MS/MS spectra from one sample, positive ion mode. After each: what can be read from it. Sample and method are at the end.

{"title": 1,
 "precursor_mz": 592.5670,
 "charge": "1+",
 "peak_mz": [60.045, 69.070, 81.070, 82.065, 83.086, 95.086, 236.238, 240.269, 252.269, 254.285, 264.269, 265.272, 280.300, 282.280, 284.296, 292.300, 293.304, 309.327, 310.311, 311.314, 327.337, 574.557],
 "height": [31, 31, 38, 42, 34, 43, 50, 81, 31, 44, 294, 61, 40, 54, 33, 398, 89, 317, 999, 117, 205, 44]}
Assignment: Tentatively the lipid Cer 38:2;O2 (C38H73NO3, [M+H]+). Observed at 398 s.

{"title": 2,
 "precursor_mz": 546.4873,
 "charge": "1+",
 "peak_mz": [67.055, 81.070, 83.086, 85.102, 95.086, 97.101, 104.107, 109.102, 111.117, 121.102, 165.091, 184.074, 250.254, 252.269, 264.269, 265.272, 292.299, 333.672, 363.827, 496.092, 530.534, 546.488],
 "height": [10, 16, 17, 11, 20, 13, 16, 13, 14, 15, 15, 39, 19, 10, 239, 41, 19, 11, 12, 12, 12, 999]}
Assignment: Fragments with one fitting formula: 121.102 C9H13+, 104.107 C5H14NO+, 95.086 C7H11+, 83.086 C6H11+, 81.070 C6H9+. No formula scored well. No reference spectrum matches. Observed at 433 s.

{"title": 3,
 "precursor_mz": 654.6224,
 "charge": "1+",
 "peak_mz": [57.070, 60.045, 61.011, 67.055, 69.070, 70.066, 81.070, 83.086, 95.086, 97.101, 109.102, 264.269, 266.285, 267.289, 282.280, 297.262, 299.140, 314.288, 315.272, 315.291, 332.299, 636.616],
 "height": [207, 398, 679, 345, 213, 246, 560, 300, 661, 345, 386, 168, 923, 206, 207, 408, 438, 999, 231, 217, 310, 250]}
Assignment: Fragments with one fitting formula: 109.102 C8H13+, 97.101 C7H13+, 95.086 C7H11+, 81.070 C6H9+, 60.045 C2H6NO+. Candidate ion formulas, none certain: C41H84NO2S+ (score 0.51, explains 91%). Top candidate: [M+H]+ of C41H83NO2S. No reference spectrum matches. Observed at 356 s.

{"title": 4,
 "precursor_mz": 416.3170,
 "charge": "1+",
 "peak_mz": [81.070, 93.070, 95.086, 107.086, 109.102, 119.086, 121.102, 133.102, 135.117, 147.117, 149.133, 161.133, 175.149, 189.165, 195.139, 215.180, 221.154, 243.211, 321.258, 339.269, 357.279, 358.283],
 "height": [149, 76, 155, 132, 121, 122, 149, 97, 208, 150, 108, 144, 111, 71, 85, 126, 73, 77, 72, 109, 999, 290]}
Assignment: Ion formula C26H42NO3+; adduct and structure open. A better scan would help confirm this. Observed at 299 s.

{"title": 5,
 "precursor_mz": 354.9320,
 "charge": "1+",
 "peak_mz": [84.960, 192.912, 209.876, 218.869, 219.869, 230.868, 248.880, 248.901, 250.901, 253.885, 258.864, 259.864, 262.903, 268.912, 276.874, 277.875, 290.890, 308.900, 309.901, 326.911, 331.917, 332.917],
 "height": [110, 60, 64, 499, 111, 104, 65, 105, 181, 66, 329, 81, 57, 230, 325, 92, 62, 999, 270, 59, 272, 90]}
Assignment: Likely inorganic or metal-containing ion. Observed at 465 s.

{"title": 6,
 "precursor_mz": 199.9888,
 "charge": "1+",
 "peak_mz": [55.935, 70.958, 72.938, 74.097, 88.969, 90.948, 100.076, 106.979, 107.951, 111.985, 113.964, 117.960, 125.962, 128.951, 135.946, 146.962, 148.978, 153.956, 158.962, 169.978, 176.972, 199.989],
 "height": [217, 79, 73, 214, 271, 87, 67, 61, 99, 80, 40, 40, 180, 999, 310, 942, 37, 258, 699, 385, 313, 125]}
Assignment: Likely inorganic or metal-containing ion. Observed at 317 s.

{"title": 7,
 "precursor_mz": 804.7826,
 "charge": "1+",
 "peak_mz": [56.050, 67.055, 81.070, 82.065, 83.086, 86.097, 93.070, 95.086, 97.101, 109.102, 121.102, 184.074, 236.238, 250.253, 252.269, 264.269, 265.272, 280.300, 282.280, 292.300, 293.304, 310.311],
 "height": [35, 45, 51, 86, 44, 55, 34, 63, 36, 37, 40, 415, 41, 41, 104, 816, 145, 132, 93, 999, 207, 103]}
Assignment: Fragments with one fitting formula: 95.086 C7H11+, 86.097 C5H12N+, 82.065 C5H8N+, 81.070 C6H9+. No formula scored well. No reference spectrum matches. Observed at 443 s.

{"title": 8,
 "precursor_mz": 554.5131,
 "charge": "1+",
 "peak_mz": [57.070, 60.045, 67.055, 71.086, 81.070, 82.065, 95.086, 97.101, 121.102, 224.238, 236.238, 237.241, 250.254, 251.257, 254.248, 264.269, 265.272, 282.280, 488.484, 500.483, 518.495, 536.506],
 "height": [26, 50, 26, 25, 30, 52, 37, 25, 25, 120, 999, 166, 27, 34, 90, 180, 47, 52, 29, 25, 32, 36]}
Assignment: C34H68NO4+; most likely C34H67NO4 as [M+H]+. No structure assigned. Observed at 365 s.

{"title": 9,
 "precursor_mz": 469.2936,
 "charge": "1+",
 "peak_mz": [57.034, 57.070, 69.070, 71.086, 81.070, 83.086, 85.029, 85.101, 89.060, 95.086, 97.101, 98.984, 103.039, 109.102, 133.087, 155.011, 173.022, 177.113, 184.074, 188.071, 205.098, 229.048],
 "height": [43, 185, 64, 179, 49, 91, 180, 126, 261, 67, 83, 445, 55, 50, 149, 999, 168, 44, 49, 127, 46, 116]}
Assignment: Tentatively the lipid LPG O-16:1 (C22H45O8P, [M+H]+). Observed at 321 s.

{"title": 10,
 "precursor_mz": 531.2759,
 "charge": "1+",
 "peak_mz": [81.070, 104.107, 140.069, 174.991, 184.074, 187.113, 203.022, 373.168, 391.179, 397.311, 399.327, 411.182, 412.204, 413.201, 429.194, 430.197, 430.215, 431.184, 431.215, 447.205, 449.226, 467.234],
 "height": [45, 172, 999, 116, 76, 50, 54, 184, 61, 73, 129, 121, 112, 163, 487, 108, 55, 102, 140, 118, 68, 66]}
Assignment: Best ion formula, uncertain: C28H44NaO6S+. Another ion of the same compound would help confirm this. Much of the strong signal is not assigned to this ion. Observed at 299 s.

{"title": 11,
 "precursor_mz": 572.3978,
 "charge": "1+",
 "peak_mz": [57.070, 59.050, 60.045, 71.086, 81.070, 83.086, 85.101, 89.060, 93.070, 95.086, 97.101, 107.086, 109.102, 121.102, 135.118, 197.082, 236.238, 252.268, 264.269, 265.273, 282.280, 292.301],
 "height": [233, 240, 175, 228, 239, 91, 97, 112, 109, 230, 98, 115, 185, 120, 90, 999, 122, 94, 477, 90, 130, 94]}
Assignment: Best ion formula, uncertain: C34H54NO6+. Observed at 349 s.

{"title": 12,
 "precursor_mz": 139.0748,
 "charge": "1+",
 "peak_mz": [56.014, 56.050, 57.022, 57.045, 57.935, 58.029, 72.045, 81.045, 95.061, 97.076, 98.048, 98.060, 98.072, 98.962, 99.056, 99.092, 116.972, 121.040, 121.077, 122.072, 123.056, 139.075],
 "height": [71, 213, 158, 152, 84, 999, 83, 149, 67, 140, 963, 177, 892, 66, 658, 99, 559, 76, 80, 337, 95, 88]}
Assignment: Fragments with one fitting formula: 122.072 C6H8N3+, 99.056 C4H7N2O+, 98.072 C4H8N3+, 98.060 C5H8NO+, 81.045 C4H5N2+. No formula scored well. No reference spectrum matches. Observed at 380 s.

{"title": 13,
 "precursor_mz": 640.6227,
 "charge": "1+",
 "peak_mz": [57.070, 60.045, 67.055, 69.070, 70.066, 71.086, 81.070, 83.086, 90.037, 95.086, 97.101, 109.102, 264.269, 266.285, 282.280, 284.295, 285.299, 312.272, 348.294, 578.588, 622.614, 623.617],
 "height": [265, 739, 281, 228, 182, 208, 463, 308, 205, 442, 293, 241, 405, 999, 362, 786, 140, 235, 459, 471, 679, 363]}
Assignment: Losses from the precursor: H2O to 622.614. C40H82NO4+; most likely C40H81NO4 as [M+H]+. No structure assigned. Observed at 450 s.

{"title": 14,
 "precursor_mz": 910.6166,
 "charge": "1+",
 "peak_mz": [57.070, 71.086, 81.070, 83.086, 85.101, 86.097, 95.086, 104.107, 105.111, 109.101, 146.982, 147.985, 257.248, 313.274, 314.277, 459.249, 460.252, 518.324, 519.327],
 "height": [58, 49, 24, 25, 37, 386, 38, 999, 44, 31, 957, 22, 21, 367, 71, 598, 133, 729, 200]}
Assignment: Fragments with one fitting formula: 104.107 C5H14NO+, 86.097 C5H12N+, 57.070 C4H9+. Commonly read as 104.107 (choline), though other structures fit. No formula scored well. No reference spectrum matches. Observed at 305 s.

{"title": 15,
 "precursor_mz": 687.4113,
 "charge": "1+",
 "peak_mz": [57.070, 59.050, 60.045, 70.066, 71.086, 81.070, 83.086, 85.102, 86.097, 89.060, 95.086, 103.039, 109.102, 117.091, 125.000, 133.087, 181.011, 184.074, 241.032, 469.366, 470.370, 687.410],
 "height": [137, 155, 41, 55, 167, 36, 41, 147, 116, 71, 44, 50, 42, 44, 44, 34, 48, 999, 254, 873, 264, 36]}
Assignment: Fragments with one fitting formula: 86.097 C5H12N+, 85.102 C6H13+, 71.086 C5H11+, 59.050 C3H7O+, 57.070 C4H9+. No formula scored well. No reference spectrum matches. Observed at 334 s.

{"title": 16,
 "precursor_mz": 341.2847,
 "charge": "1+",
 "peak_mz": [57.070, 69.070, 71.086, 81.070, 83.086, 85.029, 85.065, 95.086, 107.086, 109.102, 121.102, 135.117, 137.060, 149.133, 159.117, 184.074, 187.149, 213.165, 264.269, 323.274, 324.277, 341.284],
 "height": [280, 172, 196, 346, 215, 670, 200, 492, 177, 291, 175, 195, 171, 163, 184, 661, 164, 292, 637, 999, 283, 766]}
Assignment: Losses from the precursor: H2O to 323.274. Fragments with one fitting formula: 109.102 C8H13+, 95.086 C7H11+, 85.029 C4H5O2+, 81.070 C6H9+, 57.070 C4H9+. No formula scored well. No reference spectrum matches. Observed at 322 s.

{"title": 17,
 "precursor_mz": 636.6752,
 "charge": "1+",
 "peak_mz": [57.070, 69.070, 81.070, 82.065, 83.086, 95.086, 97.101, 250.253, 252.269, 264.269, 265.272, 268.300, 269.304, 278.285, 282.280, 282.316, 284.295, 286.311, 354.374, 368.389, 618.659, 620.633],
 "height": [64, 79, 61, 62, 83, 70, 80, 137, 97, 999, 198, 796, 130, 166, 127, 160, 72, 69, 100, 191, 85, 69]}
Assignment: Fragments with one fitting formula: 97.101 C7H13+, 95.086 C7H11+, 83.086 C6H11+, 69.070 C5H9+, 57.070 C4H9+. No formula scored well. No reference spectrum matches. Observed at 400 s.

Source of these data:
Sample origin: Mus musculus
Mass spectrometer: Q-Exactive
Study design: Apoe knockout mice were fed a high fat high cholesterol or regular chow diet and exposed to intermittent hypoxia and hypercapnia or room air for 10 weeks. Fecal metabolomes were profiled longitudinally by LC-MS/MS to see how diet and gas exposure change the gut metabolome.
Genotype: Apoe knockout
Material: feces
Data set: ApoEKO IHC mousegut
Accession: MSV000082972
